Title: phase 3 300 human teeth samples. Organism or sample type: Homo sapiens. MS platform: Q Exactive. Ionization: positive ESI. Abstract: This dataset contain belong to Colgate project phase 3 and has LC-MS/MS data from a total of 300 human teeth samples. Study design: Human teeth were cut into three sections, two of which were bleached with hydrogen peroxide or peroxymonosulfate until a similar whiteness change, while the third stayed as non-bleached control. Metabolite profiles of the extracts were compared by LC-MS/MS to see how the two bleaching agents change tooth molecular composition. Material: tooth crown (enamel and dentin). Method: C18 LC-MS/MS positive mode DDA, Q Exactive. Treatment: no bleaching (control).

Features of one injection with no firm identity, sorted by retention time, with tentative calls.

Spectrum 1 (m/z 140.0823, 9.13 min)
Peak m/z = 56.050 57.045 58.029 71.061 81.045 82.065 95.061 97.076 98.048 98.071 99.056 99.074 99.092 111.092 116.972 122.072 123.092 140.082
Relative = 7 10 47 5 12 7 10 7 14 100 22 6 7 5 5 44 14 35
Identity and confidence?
Ion C6H10N3O+, likely [M+H]+ of C6H9N3O; structure open.
Fragment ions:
140.082 C6H10N3O+ precursor
122.072 C6H8N3+
99.056 C4H7N2O+
98.071 C4H8N3+
97.076 C5H9N2+
95.061 C5H7N2+
82.065 C5H8N+
81.045 C4H5N2+
71.061 C3H7N2+
58.029 C2H4NO+
57.045 C2H5N2+
56.050 C3H6N+

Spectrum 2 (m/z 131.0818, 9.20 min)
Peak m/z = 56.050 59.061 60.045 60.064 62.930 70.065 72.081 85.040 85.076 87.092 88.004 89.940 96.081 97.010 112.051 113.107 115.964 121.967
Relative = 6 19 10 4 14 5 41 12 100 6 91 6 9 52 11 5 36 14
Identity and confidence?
Tentative composition C5H11N2O2+. Some main peaks are unassigned, so the spectrum may be mixed.

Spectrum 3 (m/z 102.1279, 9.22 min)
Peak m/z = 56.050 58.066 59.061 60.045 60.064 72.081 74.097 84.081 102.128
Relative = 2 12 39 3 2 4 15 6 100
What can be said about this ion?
The ion is C6H16N+.

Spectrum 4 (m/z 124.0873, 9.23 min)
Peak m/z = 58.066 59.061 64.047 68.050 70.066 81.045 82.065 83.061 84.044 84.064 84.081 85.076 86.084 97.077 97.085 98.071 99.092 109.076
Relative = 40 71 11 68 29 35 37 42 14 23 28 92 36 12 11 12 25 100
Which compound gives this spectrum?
The ion is C6H10N3+.
Fragment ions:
98.071 C4H8N3+
97.077 C5H9N2+
85.076 C4H9N2+
84.081 C5H10N+
83.061 C4H7N2+
82.065 C5H8N+
81.045 C4H5N2+
70.066 C4H8N+
68.050 C4H6N+
59.061 C2H7N2+
58.066 C3H8N+

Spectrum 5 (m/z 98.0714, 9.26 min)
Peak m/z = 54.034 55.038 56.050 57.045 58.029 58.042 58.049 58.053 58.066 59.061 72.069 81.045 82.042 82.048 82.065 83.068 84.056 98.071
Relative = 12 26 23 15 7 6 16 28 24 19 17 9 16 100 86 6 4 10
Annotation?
The ion is C4H8N3+. Some main peaks are unassigned, so the spectrum may be mixed.

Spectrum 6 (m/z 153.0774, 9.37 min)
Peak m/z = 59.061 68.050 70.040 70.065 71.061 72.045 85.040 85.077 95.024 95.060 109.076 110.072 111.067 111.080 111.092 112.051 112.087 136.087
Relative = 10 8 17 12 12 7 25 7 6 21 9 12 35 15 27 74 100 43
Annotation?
Tentative composition C6H9N4O+.
Fragment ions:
112.051 C4H6N3O+
111.067 C4H7N4+
110.072 C5H8N3+
95.060 C5H7N2+
95.024 C4H3N2O+
85.077 C4H9N2+
85.040 C3H5N2O+
72.045 C3H6NO+
71.061 C3H7N2+
70.065 C4H8N+
68.050 C4H6N+
59.061 C2H7N2+

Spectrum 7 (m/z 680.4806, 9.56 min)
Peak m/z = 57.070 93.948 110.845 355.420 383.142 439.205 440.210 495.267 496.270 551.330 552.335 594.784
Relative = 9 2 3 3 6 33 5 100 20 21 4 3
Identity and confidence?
Tentatively Tris(2,4-di-tert-butylphenyl)phosphate, CC(C)(C)c1ccc(OP(=O)(Oc2ccc(C(C)(C)C)cc2C(C)(C)C)Oc2ccc(C(C)(C)C)cc2C(C)(C)C)c(C(C)(C)C)c1 or a related isomer (C42H63O4P, [M+NH4]+).
Fragment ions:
551.330 C34H48O4P+
495.267 C30H40O4P+
439.205 C26H32O4P+
383.142 C22H24O4P+
57.070 C4H9+
Possible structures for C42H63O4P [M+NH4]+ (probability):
Tris(2,4-di-tert-butylphenyl)phosphate, CC(C)(C)c1ccc(OP(=O)(Oc2ccc(C(C)(C)C)cc2C(C)(C)C)Oc2ccc(C(C)(C)C)cc2C(C)(C)C)c(C(C)(C)C)c1 (0.47)
tris(3,5-ditert-butylphenyl) phosphate, CC(C)(C)c1cc(OP(=O)(Oc2cc(C(C)(C)C)cc(C(C)(C)C)c2)Oc2cc(C(C)(C)C)cc(C(C)(C)C)c2)cc(C(C)(C)C)c1 (0.03)
not listed (0.50)

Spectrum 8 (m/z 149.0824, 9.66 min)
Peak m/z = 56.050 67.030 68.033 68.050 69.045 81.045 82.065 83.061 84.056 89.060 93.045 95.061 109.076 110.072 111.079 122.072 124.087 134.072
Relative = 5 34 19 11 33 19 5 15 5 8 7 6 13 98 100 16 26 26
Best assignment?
Tentative composition C7H9N4+.
Fragment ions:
122.072 C6H8N3+
110.072 C5H8N3+
109.076 C6H9N2+
95.061 C5H7N2+
93.045 C5H5N2+
84.056 C3H6N3+
83.061 C4H7N2+
82.065 C5H8N+
81.045 C4H5N2+
69.045 C3H5N2+
68.050 C4H6N+
67.030 C3H3N2+
56.050 C3H6N+

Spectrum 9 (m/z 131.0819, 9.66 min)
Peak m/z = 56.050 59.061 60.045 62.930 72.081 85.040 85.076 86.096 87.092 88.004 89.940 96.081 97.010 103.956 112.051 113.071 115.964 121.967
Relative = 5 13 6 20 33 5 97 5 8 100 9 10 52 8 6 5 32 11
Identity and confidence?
Tentative composition C5H11N2O2+. Some main peaks are unassigned, so the spectrum may be mixed.

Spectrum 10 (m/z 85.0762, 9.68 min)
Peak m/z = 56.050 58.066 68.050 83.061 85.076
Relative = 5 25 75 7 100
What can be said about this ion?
Ion C4H9N2+, likely [M+H]+ of C4H8N2; structure open.
Fragment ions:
85.076 C4H9N2+ precursor
68.050 C4H6N+
58.066 C3H8N+
56.050 C3H6N+
Possible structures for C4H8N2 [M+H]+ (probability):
4-aminobutanenitrile, N#CCCCN (0.12)
3,4-dihydro-2H-pyrrol-5-amine, NC1=NCCC1 (0.04)
not listed (0.84)

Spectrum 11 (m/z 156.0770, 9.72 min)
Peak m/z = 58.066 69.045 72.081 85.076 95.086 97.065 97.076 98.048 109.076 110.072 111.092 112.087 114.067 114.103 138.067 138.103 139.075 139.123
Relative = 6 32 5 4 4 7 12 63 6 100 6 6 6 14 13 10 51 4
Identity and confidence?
[M+H]+ of C6H9N3O2, probably histidine, NC(Cc1c[nH]cn1)C(=O)O.
Fragment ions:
139.075 C6H9N3O+•
138.067 C6H8N3O+
114.067 C4H8N3O+
112.087 C5H10N3+
110.072 C5H8N3+ histidine immonium
97.076 C5H9N2+
72.081 C4H10N+
69.045 C3H5N2+
58.066 C3H8N+
Possible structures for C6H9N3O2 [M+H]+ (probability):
histidine, NC(Cc1c[nH]cn1)C(=O)O (0.78)
not listed (0.22)

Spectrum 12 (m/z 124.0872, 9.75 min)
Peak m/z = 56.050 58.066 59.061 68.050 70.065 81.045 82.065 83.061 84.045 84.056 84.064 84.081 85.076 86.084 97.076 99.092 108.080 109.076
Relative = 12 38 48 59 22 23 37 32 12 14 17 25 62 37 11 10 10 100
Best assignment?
The ion is C6H10N3+.
Fragment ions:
97.076 C5H9N2+
85.076 C4H9N2+
84.081 C5H10N+
84.056 C3H6N3+
83.061 C4H7N2+
82.065 C5H8N+
81.045 C4H5N2+
70.065 C4H8N+
68.050 C4H6N+
59.061 C2H7N2+
58.066 C3H8N+
56.050 C3H6N+

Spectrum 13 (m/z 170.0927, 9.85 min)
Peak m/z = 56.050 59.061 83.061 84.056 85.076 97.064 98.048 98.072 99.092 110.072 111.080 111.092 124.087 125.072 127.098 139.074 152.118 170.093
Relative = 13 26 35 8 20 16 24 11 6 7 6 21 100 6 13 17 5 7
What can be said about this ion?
Ion C7H12N3O2+, likely [M+H]+ of C7H11N3O2; structure open.
Fragment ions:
170.093 C7H12N3O2+ precursor
139.074 C6H9N3O+•
125.072 C6H9N2O+
124.087 C6H10N3+
111.092 C6H11N2+
110.072 C5H8N3+
99.092 C5H11N2+
98.072 C4H8N3+
85.076 C4H9N2+
84.056 C3H6N3+
83.061 C4H7N2+
59.061 C2H7N2+
56.050 C3H6N+

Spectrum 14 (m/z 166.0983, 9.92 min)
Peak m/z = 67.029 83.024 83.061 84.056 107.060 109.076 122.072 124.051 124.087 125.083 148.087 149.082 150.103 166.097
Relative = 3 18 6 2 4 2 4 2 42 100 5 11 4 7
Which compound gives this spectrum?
Tentative composition C8H12N3O+. This scan alone may not settle the call.

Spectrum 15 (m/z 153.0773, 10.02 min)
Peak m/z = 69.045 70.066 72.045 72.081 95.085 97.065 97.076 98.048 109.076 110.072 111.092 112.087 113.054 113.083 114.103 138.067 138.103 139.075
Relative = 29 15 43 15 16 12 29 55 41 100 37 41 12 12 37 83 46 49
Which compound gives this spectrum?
Tentative composition C6H9N4O+.

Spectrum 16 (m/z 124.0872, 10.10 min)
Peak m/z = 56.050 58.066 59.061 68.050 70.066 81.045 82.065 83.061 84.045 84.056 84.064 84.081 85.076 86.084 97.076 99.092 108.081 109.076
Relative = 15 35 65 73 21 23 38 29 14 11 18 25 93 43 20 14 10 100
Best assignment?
The ion is C6H10N3+.
Fragment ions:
97.076 C5H9N2+
85.076 C4H9N2+
84.081 C5H10N+
84.056 C3H6N3+
83.061 C4H7N2+
82.065 C5H8N+
81.045 C4H5N2+
70.066 C4H8N+
68.050 C4H6N+
59.061 C2H7N2+
58.066 C3H8N+
56.050 C3H6N+

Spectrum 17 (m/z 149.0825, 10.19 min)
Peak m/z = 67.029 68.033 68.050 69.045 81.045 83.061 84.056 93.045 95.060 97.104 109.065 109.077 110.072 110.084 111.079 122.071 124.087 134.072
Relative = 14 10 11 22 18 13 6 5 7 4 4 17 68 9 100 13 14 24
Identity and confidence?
Tentative composition C7H9N4+.
Fragment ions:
122.071 C6H8N3+
110.072 C5H8N3+
109.077 C6H9N2+
95.060 C5H7N2+
93.045 C5H5N2+
84.056 C3H6N3+
83.061 C4H7N2+
81.045 C4H5N2+
69.045 C3H5N2+
68.050 C4H6N+
67.029 C3H3N2+

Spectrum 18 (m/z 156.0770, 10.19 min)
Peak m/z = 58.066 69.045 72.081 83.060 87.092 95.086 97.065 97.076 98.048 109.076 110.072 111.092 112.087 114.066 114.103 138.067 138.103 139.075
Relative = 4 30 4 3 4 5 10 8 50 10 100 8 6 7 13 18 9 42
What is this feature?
[M+H]+ of C6H9N3O2, probably histidine, NC(Cc1c[nH]cn1)C(=O)O.
Fragment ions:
139.075 C6H9N3O+•
138.067 C6H8N3O+
114.066 C4H8N3O+
112.087 C5H10N3+
110.072 C5H8N3+ histidine immonium
97.076 C5H9N2+
69.045 C3H5N2+
Possible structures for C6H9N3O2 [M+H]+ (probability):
histidine, NC(Cc1c[nH]cn1)C(=O)O (0.78)
not listed (0.22)

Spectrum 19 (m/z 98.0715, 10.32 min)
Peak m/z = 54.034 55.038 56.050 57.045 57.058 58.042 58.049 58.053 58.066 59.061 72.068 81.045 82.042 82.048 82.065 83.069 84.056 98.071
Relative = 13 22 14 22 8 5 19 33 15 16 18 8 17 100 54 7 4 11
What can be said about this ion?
The ion is C4H8N3+. Some main peaks are unassigned, so the spectrum may be mixed.

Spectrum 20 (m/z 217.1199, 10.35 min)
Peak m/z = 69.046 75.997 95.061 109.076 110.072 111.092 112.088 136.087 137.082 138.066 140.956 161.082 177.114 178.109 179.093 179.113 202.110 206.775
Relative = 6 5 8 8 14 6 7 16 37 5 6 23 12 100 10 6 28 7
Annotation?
Ion C10H13N6+, likely [M+H]+ of C10H12N6; structure open. This scan alone may not settle the call.
Fragment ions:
178.109 C8H12N5+
161.082 C8H9N4+
137.082 C6H9N4+
136.087 C7H10N3+
112.088 C5H10N3+
111.092 C6H11N2+
110.072 C5H8N3+
109.076 C6H9N2+
95.061 C5H7N2+
69.046 C3H5N2+

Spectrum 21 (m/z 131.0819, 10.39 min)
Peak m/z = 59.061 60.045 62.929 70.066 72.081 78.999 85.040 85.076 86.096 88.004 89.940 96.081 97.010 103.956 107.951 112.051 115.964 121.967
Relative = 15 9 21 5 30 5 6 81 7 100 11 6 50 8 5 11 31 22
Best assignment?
Tentative composition C5H11N2O2+. Some main peaks are unassigned, so the spectrum may be mixed.

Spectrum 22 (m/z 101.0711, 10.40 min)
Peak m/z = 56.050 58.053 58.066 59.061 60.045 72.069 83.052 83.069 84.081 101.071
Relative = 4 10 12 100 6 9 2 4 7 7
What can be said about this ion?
Ion C4H9N2O+, likely [M+H]+ of C4H8N2O; structure open.
Fragment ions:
101.071 C4H9N2O+ precursor
60.045 C2H6NO+
59.061 C2H7N2+
58.066 C3H8N+

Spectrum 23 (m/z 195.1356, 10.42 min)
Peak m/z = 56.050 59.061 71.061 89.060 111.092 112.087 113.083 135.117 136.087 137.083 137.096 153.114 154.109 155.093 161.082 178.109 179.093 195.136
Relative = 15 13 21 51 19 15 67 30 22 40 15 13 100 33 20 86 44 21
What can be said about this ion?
Tentative composition C8H15N6+.
Fragment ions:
195.136 C8H15N6+ precursor
178.109 C8H12N5+
154.109 C6H12N5+
153.114 C7H13N4+
137.096 C7H11N3+•
137.083 C6H9N4+
136.087 C7H10N3+
113.083 C4H9N4+
112.087 C5H10N3+
111.092 C6H11N2+
71.061 C3H7N2+
59.061 C2H7N2+
56.050 C3H6N+

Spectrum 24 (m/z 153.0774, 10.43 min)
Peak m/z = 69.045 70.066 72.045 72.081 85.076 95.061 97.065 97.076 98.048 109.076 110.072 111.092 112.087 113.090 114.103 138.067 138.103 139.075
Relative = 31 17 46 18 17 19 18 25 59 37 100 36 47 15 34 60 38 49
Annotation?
Tentative composition C6H9N4O+.

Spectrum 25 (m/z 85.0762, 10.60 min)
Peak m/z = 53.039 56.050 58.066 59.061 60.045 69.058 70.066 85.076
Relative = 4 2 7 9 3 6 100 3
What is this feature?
The ion is C4H9N2+.
